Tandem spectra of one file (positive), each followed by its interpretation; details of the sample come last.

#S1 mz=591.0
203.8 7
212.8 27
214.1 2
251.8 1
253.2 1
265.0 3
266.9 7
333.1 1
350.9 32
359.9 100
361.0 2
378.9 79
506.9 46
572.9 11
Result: Reads as inorganic or metal-containing ion. Eluted at 11.0 min.

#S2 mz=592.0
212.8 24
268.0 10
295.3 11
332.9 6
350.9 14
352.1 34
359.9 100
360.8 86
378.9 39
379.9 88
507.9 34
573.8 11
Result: Reads as inorganic or metal-containing ion. Eluted at 11.1 min.

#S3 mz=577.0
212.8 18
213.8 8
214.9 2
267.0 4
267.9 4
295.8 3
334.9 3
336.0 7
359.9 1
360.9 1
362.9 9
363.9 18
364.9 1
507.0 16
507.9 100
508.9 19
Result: Reads as inorganic or metal-containing ion. Eluted at 11.3 min.

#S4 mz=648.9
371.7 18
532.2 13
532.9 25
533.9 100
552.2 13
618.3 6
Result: Reads as inorganic or metal-containing ion. Eluted at 9.7 min.

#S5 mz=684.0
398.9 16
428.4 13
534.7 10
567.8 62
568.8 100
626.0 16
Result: Reads as inorganic or metal-containing ion. Eluted at 10.1 min.

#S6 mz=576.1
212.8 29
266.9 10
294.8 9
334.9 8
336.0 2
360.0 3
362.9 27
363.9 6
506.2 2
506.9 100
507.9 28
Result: Reads as inorganic or metal-containing ion. Eluted at 11.4 min.

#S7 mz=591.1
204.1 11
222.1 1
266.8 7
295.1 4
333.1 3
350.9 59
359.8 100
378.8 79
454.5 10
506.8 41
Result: Reads as inorganic or metal-containing ion. Eluted at 11.1 min.

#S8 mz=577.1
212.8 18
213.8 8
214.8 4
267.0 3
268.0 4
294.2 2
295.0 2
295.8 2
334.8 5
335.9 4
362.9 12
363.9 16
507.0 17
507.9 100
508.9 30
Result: Reads as inorganic or metal-containing ion. Eluted at 11.2 min.

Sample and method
Organism or sample type: Microcystis aeruginosa
Mass spectrometer: LCQ Classic
Study: Microcystis aeruginosa
